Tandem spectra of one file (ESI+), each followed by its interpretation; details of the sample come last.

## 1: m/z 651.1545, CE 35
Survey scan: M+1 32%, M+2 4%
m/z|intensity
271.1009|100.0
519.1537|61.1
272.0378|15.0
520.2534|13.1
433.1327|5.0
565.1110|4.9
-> Composition C29H31O17+; not identified further. A better scan would help confirm this. Eluted at 3253 s.

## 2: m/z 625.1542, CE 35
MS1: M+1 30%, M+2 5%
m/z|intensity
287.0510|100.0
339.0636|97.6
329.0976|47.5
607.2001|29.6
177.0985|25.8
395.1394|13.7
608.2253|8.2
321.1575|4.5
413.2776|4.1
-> Ion formula probably C31H29O14+. A better scan would help confirm this. Eluted at 3259 s.

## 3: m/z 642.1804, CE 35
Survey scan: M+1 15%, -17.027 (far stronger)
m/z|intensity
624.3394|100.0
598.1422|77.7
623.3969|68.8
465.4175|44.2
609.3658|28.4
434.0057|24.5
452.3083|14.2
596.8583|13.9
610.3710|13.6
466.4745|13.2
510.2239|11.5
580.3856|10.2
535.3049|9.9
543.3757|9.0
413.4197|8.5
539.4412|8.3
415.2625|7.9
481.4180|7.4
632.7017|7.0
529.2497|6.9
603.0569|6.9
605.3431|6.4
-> Ion formula probably C31H32NO14+. Another ion of the same compound would help confirm this. Some main peaks are unassigned, so the spectrum may be mixed. Eluted at 3262 s.

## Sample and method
Listed for the study as a whole: Petroselinum crispum, blank sample
Mass spectrometer: LTQ-FT (Thermo Fisher Scientific)
Run details: tissue: shoot; treatment: cultivation shelf grown; organism: Petroselinum crispum; cultivar: Paramount
Project: LC-MS analysis of parsley
